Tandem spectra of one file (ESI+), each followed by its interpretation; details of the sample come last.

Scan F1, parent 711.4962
MAJOR (above 25% of base peak): 528.4756 [C35H62NO2+]; 652.4684 [C41H64O6+•] | MINOR (below 25%): 59.0628; 653.4402 [C40H61O7+]; 679.3757; 709.2727
Result: Tentative composition C42H67N2O7+. Another ion of the same compound would help confirm this. RT 5.4 min.

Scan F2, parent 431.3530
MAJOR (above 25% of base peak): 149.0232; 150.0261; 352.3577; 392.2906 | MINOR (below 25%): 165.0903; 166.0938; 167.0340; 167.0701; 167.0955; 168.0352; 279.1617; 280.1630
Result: Tentative composition C28H47O3+. RT 5.4 min.

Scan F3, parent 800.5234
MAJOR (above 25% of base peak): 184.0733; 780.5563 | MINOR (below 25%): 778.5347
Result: Tentative composition C44H76NNaO8P+. Another ion of the same compound would help confirm this. Some main peaks are unassigned, so the spectrum may be mixed. RT 5.4 min.

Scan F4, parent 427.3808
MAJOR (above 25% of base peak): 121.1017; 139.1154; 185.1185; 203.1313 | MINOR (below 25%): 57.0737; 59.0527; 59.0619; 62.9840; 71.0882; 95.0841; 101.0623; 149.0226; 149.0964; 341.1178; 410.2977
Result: Likely formula C26H50O4 ([M+H]+, ion C26H51O4+). Some main peaks are unassigned, so the spectrum may be mixed. RT 5.4 min.

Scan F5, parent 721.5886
MAJOR (above 25% of base peak): 184.0723 [C5H15NO4P+]; 721.5839 [C39H82N2O7P+ precursor] | MINOR (below 25%): 149.0223; 165.0909 [C10H13O2+]; 429.3728; 447.3495
Result: Tentative composition C39H82N2O7P+. RT 5.4 min.

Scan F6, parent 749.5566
MAJOR (above 25% of base peak): 730.5397; 749.5568 [C41H79N2NaO6P+ precursor] | MINOR (below 25%): 184.0727; 301.1400; 469.3629; 560.4977; 566.4905; 684.4990; 689.5569; 690.4817 [C38H70NNaO6P+]; 691.5561; 743.5598; 747.5101; 747.6002
Result: Probably SM 36:3;O2, C41H79N2O6P, as [M+Na]+. RT 5.5 min.

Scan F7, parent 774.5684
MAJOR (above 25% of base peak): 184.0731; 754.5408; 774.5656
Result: Tentative composition C42H81NO9P+. RT 5.5 min.

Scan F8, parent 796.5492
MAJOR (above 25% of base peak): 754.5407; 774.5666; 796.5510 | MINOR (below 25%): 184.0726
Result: Tentative composition C42H80NNaO9P+. Another ion of the same compound would help confirm this. Some main peaks are unassigned, so the spectrum may be mixed. RT 5.5 min.

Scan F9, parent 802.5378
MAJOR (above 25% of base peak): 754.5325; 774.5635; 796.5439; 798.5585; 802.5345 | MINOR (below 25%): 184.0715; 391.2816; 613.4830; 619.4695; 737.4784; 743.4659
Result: Tentative composition C44H78NNaO8P+. Some main peaks are unassigned, so the spectrum may be mixed. RT 5.5 min.

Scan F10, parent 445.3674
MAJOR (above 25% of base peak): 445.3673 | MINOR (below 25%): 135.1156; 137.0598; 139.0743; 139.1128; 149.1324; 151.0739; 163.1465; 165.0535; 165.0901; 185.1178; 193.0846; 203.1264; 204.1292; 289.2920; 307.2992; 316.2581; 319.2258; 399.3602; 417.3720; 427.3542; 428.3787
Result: Neutral losses: H2O to 427.3542, CO to 417.3720, CH2O2 to 399.3602. Low-mass fragments fit 149.1324 C11H17+. RT 5.5 min.

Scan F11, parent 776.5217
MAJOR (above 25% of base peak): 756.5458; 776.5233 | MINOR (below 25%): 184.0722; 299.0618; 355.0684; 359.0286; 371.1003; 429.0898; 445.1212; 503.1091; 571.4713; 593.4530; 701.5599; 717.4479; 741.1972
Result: Tentative composition C42H76NNaO8P+. RT 5.5 min.

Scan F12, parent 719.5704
MAJOR (above 25% of base peak): 184.0730 [C5H15NO4P+]; 719.5722 [C39H80N2O7P+ precursor] | MINOR (below 25%): 413.2678 [C19H42O7P+]; 414.2716; 452.4108 [C28H54NO3+]; 692.4273; 692.5275; 701.5608
Result: Probably SM 34:1;O3, C39H79N2O7P, as [M+H]+. Another ion of the same compound would help confirm this. RT 5.5 min.

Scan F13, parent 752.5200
MAJOR (above 25% of base peak): 752.5217 [C40H76NNaO8P+ precursor] | MINOR (below 25%): 146.9806 [C2H5NaO4P+]; 184.0723; 547.4720; 569.4532; 693.4461 [C37H67NaO8P+]; 719.5707; 728.5805; 750.1205
Result: Tentative composition C40H76NNaO8P+. RT 5.5 min.

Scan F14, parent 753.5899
MAJOR (above 25% of base peak): 184.0728 [C5H15NO4P+]; 715.5775 [C40H80N2O6P+] | MINOR (below 25%): 570.4601; 694.4502
Result: Probably SM 38:4;O2, C43H81N2O6P, as [M+H]+. RT 5.6 min.

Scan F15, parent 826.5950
MAJOR (above 25% of base peak): 184.0728 [C5H15NO4P+]; 715.5744; 753.5374 [C43H78O8P+]; 808.5862 [C46H83NO8P+] | MINOR (below 25%): 570.4610 [C33H65NO4P+]; 643.4702 [C36H68O7P+]; 694.4521 [C39H67O8P+•]; 767.4645; 768.5635
Result: Tentative composition C46H85NO9P+. RT 5.6 min.

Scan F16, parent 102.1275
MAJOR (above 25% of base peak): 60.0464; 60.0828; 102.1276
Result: Tentative composition C6H16N+. Some main peaks are unassigned, so the spectrum may be mixed. RT 5.6 min.

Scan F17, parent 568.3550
MAJOR (above 25% of base peak): 439.2030 [C26H32O4P+]; 495.2664 [C30H40O4P+]; 551.3285 [C34H48O4P+] | MINOR (below 25%): 327.0771 [C18H16O4P+]; 383.1390 [C22H24O4P+]; 568.3536 [C34H51NO4P+ precursor]
Result: Likely formula C34H47O4P ([M+NH4]+, ion C34H51NO4P+). RT 5.6 min.
Possible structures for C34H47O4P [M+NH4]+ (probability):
  bis(2,4-ditert-butylphenyl) phenyl phosphate, CC(C)(C)c1ccc(OP(=O)(Oc2ccccc2)Oc2ccc(C(C)(C)C)cc2C(C)(C)C)c(C(C)(C)C)c1 (0.22)
  CC(C)(C)c1ccc(OP(=O)(Oc2ccc(C(C)(C)C)cc2)Oc2ccc(C(C)(C)C)cc2C(C)(C)C)cc1 (in silico) (0.12)
  other (0.66)

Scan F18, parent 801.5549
MAJOR (above 25% of base peak): 219.1740 [C15H23O+]; 784.5277 [C48H70N3O6+]; 801.5549 [C48H73N4O6+ precursor] | MINOR (below 25%): 184.0732; 203.1425 [C14H19O+]; 219.7933; 219.8058; 220.0287; 220.1485; 220.2557; 560.2767; 566.3622 [C38H48NO3+]; 616.3394 [C36H46N3O6+]; 672.4038 [C40H54N3O6+]; 728.4664 [C44H62N3O6+]; 780.5579; 799.0023
Result: Tentatively Irganox 3114, CC(C)(C)c1cc(Cn2c(=O)n(Cc3cc(C(C)(C)C)c(O)c(C(C)(C)C)c3)c(=O)n(Cc3cc(C(C)(C)C)c(O)c(C(C)(C)C)c3)c2=O)cc(C(C)(C)C)c1O (C48H69N3O6, [M+NH4]+). RT 5.6 min.
Possible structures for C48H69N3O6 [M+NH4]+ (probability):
  Irganox 3114, CC(C)(C)c1cc(Cn2c(=O)n(Cc3cc(C(C)(C)C)c(O)c(C(C)(C)C)c3)c(=O)n(Cc3cc(C(C)(C)C)c(O)c(C(C)(C)C)c3)c2=O)cc(C(C)(C)C)c1O (0.66)
  other (0.34)

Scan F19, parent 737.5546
MAJOR (above 25% of base peak): 542.4916; 666.4836 [C36H70NNaO6P+]; 725.5585 | MINOR (below 25%): 678.4877; 717.5854; 737.5594 [C40H79N2NaO6P+ precursor]
Result: Tentatively the lipid SM 35:2;O2 (C40H79N2O6P, [M+Na]+). Another ion of the same compound would help confirm this. RT 5.7 min.

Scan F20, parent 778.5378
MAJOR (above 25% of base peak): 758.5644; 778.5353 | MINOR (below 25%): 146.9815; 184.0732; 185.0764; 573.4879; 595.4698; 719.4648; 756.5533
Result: Tentative composition C44H77NO8P+. RT 5.7 min.

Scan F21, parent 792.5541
MAJOR (above 25% of base peak): 778.5392 [C44H77NO8P+]; 792.5543 [C45H79NO8P+ precursor] | MINOR (below 25%): 184.0729 [C5H15NO4P+]; 573.4849 [C37H65O4+]; 595.4713; 719.4662 [C41H68O8P+]; 758.5621
Result: Likely formula C45H78NO8P ([M+H]+, ion C45H79NO8P+). This scan alone may not settle the call. RT 5.7 min.

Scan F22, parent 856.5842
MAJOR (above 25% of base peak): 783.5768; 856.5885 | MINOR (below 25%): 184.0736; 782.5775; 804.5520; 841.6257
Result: Tentative composition C50H83NO8P+. RT 5.9 min.

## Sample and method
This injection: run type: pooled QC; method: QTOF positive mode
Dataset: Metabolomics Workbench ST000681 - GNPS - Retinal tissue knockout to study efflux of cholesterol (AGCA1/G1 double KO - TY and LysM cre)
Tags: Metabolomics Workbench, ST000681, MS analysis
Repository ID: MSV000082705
